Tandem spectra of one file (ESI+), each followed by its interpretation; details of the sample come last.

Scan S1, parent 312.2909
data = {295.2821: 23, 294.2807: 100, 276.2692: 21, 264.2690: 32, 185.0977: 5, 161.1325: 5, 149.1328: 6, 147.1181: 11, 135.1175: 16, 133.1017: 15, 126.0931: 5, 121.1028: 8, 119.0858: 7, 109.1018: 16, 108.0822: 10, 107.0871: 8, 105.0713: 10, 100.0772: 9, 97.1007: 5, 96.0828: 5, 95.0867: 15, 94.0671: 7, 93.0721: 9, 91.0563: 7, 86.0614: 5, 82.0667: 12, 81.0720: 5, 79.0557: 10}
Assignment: Tentatively the lipid SPB 19:2;O2 (C19H37NO2, [M+H]+). Estimated probability 0.80. Retention 6.6 min.
Annotated peaks: 294.2807 C19H36NO+ (H2O lost); 276.2692 C19H34N+ (2 H2O lost); 264.2690 C18H34N+ (CH4O2 lost); 161.1325 C12H17+; 149.1328 C11H17+; 147.1181 C11H15+; 135.1175 C10H15+; 133.1017 C10H13+; 126.0931 C7H12NO+; 121.1028 C9H13+; 119.0858 C9H11+; 109.1018 C8H13+; 108.0822 C7H10N+; 107.0871 C8H11+; 105.0713 C8H9+; 100.0772 C5H10NO+; 97.1007 C7H13+; 95.0867 C7H11+; 86.0614 C4H8NO+; 79.0557 C6H7+

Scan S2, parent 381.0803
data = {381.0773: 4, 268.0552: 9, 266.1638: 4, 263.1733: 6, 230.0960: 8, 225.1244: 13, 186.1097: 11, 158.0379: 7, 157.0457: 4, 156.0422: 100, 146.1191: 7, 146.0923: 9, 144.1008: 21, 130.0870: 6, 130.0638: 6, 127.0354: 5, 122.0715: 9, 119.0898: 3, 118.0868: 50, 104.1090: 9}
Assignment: Best ion formula, uncertain: C15H18NaO10+. A better scan would help confirm this. Estimated probability 0.84. Retention 0.3 min.
Annotated peaks: 381.0773 precursor; 156.0422 C7H8O4+•

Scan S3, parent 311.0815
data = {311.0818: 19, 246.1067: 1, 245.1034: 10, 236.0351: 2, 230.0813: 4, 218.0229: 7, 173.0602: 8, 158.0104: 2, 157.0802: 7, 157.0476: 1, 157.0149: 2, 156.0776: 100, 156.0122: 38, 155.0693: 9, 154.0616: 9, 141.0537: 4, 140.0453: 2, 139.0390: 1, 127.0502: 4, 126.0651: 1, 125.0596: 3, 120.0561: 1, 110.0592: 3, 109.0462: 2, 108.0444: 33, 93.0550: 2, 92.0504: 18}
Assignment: [M+H]+ of C12H14N4O4S, probably Sulfadimethoxine, COc1cc(NS(=O)(=O)c2ccc(N)cc2)nc(OC)n1. Likely class: Benzene and substituted derivatives. Estimated probability 0.79. Retention 4.3 min.
Annotated peaks: 311.0818 precursor; 245.1034 C12H13N4O2+ (H2O2S lost); 218.0229 C6H8N3O4S+ from *S(=O)(=O)Nc1cc(OC)nc(OC)n1; 156.0776 C6H10N3O2+ from *Nc1cc(OC)nc(OC)n1; 156.0122 C6H6NO2S+ from *S(=O)(=O)c1ccc(N)cc1; 154.0616 C6H8N3O2+ from *Nc1cc(OC)nc(OC)n1; 127.0502 C5H7N2O2+; 108.0444 C6H6NO+; 92.0504 C6H6N+ from *c1ccc(N)cc1
Candidates for C12H14N4O4S [M+H]+, with the chance of each: Sulfadimethoxine, COc1cc(NS(=O)(=O)c2ccc(N)cc2)nc(OC)n1 0.79; sulphamoprine, COc1cc(OC)nc(NS(=O)(=O)c2ccc(N)cc2)n1 0.09; Sulfadoxine, COc1ncnc(NS(=O)(=O)c2ccc(N)cc2)c1OC 0.05; none of these 0.07

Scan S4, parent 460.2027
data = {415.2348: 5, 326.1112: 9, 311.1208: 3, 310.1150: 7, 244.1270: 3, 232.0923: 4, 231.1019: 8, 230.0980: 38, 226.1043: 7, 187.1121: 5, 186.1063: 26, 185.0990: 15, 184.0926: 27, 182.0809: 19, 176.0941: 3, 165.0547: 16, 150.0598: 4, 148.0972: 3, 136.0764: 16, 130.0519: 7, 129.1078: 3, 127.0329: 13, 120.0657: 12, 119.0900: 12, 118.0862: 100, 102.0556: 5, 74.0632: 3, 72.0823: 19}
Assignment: Fragments with one fitting formula: 120.0657 C4H10NO3+, 118.0862 C5H12NO2+. No formula scored well. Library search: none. Retention 0.3 min.

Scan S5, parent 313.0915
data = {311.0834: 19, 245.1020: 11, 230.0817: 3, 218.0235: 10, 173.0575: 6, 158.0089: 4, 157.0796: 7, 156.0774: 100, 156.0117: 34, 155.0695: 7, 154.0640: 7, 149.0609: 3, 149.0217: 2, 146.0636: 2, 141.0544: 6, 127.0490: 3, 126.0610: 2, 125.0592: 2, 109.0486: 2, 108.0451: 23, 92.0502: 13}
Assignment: C12H18NaO8+; most likely C12H18O8 as [M+Na]+. No structure assigned. A better scan would help confirm this. Estimated probability 0.70. Retention 4.3 min.
Annotated peaks: 173.0575 C9H10NaO2+; 155.0695 C6H12NaO3+
Candidates for C12H18O8 [M+Na]+, with the chance of each: 2-(3-acetyloxypropanoyloxy)ethyl 3-acetyloxypropanoate, CC(=O)OCCC(=O)OCCOC(=O)CCOC(C)=O 0.10; COC(=O)CCC(=O)OCCOC(=O)CCC(=O)OC 0.08; none of these 0.82

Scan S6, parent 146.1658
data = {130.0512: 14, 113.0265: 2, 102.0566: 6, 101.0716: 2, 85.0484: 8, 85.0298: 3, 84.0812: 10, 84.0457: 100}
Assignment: The ion is C7H20N3+. Some main peaks are unassigned, so the spectrum may be mixed. Retention 0.2 min.

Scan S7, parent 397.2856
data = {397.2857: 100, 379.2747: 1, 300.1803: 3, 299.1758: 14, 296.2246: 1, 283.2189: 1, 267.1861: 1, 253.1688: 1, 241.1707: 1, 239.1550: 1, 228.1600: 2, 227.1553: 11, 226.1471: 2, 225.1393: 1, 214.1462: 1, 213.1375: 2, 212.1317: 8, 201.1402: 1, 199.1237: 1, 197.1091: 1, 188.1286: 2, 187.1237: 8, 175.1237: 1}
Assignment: Best ion formula, uncertain: C25H37N2O2+. Estimated probability 0.76. Retention 5.6 min.
Annotated peaks: 397.2857 precursor; 379.2747 C25H35N2O+ (H2O lost); 299.1758 C18H23N2O2+ (C7H14 lost); 283.2189 C19H27N2+; 267.1861 C18H23N2+; 241.1707 C16H21N2+; 239.1550 C16H19N2+; 227.1553 C15H19N2+; 226.1471 C15H18N2+•; 225.1393 C15H17N2+; 212.1317 C14H16N2+•; 201.1402 C13H17N2+; 199.1237 C13H15N2+; 197.1091 C13H13N2+; 187.1237 C12H15N2+; 175.1237 C11H15N2+

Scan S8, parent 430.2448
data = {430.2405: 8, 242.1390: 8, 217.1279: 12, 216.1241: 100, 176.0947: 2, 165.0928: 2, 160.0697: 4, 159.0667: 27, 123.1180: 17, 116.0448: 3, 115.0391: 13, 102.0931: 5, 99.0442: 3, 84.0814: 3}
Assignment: [M+H]+ of C21H35NO8, probably COC(=O)CCC(=O)OCCN1C(C)(C)CC(OC(=O)CCC(=O)OC)CC1(C)C. Likely class: Carboxylic acids and derivatives. Estimated probability 0.78. Retention 3.9 min.
Annotated peaks: 242.1390 C12H20NO4+; 216.1241 C10H18NO4+; 159.0667 C7H11O4+ from *CCOC(=O)CCC(=O)OC; 123.1180 C9H15+; 115.0391 C5H7O3+ from *C(=O)CCC(=O)OC
Candidates for C21H35NO8 [M+H]+, with the chance of each: COC(=O)CCC(=O)OCCN1C(C)(C)CC(OC(=O)CCC(=O)OC)CC1(C)C 0.78; none of these 0.22

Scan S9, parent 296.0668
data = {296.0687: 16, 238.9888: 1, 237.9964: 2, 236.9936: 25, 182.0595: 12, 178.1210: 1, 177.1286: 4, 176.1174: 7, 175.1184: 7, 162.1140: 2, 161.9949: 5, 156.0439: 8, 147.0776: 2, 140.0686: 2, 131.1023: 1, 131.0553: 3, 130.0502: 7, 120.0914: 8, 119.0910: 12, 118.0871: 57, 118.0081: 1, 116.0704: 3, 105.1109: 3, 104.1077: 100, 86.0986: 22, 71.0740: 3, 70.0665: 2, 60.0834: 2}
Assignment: Tentatively Glycero-3-phosphocholine, C[N+](C)(C)CCOP(=O)([O-])OCC(O)CO (C8H20NO6P, [M+K]+). Likely class: Glycerophospholipids. Estimated probability 0.56. Retention 0.2 min.
Annotated peaks: 296.0687 precursor; 236.9936 C5H11KO6P+ (C3H9N lost); 130.0502 C5H8NO3+; 118.0871 C5H12NO2+; 104.1077 C5H14NO+
Candidates for C8H20NO6P [M+K]+, with the chance of each: Glycero-3-phosphocholine, C[N+](C)(C)CCOP(=O)([O-])OCC(O)CO 0.56; none of these 0.44

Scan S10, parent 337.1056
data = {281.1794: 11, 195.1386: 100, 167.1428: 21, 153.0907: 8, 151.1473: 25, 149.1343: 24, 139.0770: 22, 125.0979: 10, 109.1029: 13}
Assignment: Best ion formula, uncertain: C18H18NaO5+. Another ion of the same compound would help confirm this. Some main peaks are unassigned, so the spectrum may be mixed. Retention 4.8 min.

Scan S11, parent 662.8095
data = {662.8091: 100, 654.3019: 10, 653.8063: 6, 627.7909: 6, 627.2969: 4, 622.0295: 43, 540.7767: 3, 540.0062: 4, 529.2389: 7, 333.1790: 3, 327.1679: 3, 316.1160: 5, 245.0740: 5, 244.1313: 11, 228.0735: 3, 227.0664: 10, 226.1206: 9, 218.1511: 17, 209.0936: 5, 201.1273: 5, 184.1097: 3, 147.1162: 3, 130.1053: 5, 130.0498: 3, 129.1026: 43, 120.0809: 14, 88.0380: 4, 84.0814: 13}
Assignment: Fragments with one fitting formula: 130.0498 C5H8NO3+, 120.0809 C8H10N+, 84.0814 C5H10N+. Possible markers: 120.0809 (phenylalanine immonium), 84.0814 (lysine or pipecolate immonium). No formula scored well. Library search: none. Retention 3.1 min.

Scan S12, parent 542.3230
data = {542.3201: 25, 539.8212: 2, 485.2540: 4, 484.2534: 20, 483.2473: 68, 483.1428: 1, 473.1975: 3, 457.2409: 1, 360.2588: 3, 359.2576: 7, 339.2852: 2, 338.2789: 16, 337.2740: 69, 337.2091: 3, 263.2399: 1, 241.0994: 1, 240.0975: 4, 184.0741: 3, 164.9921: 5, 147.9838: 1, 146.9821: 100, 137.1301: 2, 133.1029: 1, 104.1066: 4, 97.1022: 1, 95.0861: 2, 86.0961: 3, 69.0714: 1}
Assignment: C26H50NNaO7P+; most likely C26H50NO7P as [M+Na]+. No structure assigned. Likely class: Glycerophospholipids. Estimated probability 1.00. Retention 6.7 min.
Annotated peaks: 542.3201 precursor; 359.2576 C21H36NaO3+; 146.9821 C2H5NaO4P+; 104.1066 C5H14NO+

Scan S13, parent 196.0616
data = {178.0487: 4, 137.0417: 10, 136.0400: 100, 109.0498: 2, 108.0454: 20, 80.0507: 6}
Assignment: [M+H]+ of C9H9NO4, probably N-Acetyl Mesalazine, CC(=O)Nc1ccc(O)c(C(=O)O)c1. Likely class: Benzene and substituted derivatives. Estimated probability 0.85. Retention 1.2 min.
Annotated peaks: 136.0400 C7H6NO2+ (C2H4O2 lost); 108.0454 C6H6NO+ (C3H4O3 lost); 80.0507 C5H6N+
Candidates for C9H9NO4 [M+H]+, with the chance of each: N-Acetyl Mesalazine, CC(=O)Nc1ccc(O)c(C(=O)O)c1 0.85; none of these 0.15

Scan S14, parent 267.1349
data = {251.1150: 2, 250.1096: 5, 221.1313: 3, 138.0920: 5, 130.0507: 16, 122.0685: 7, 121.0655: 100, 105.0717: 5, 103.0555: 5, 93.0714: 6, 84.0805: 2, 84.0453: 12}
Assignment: [M+H]+ of C13H18N2O4, probably gamma-glutamyltyramine, NC(CCC(=O)NCCc1ccc(O)cc1)C(=O)O. Likely class: Carboxylic acids and derivatives. Estimated probability 0.70. Retention 0.7 min.
Annotated peaks: 250.1096 C13H16NO4+ (NH3 lost); 138.0920 C8H12NO+ from *NCCc1ccc(O)cc1; 130.0507 C5H8NO3+ from *C(=O)CCC(N)C(=O)O; 121.0655 C8H9O+ from *CCc1ccc(O)cc1; 103.0555 C8H7+; 93.0714 C7H9+; 84.0453 C4H6NO+
Candidates for C13H18N2O4 [M+H]+, with the chance of each: gamma-glutamyltyramine, NC(CCC(=O)NCCc1ccc(O)cc1)C(=O)O 0.70; NC(=O)CCC(NCCc1ccc(O)cc1)C(=O)O 0.03; none of these 0.27

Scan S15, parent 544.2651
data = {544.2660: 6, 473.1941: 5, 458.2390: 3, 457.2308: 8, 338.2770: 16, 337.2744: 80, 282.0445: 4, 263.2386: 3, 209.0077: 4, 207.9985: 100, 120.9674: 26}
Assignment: Probably LPS 18:2, C24H44NO9P, as [M+Na]+. Estimated probability 0.77. Retention 6.6 min.
Annotated peaks: 544.2660 precursor; 473.1941 C20H35NaO9P+ (C4H9N lost); 207.9985 C3H8NNaO6P+

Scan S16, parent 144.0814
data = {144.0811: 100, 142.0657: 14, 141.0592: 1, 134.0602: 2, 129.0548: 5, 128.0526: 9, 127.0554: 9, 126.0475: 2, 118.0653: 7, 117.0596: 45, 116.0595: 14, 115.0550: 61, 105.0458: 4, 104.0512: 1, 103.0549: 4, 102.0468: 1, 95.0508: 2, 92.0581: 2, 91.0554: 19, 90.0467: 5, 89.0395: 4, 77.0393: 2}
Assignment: The ion is C10H10N+. Retention 1.2 min.

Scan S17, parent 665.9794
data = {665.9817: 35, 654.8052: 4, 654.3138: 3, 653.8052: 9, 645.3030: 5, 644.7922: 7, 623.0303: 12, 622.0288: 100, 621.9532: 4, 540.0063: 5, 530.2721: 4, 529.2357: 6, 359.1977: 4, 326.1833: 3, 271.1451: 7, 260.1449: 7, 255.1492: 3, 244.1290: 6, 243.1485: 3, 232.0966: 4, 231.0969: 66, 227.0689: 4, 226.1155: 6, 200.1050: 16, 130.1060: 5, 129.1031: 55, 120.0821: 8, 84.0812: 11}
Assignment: Fragments with one fitting formula: 120.0821 C8H10N+, 84.0812 C5H10N+. No formula scored well. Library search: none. Retention 3.3 min.

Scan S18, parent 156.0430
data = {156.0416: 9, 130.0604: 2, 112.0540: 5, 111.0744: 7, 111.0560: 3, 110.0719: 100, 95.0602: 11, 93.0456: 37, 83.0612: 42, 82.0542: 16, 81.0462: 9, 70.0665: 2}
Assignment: Fragments with one fitting formula: 95.0602 C5H7N2+, 81.0462 C4H5N2+. No formula scored well. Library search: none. Retention 0.2 min.

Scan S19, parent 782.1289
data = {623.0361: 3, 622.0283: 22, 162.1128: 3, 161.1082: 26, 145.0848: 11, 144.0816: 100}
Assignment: Fragments with one fitting formula: 161.1082 C10H13N2+, 144.0816 C10H10N+. No formula scored well. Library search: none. Retention 1.2 min.

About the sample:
Source given for the study: food metagenome
MS platform: maXis
Study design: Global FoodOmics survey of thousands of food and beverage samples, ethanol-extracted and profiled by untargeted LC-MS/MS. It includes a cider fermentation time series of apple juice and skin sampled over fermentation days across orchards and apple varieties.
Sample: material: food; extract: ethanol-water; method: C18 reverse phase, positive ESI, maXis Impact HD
Study: GFOP - Food - Plate1-26;28
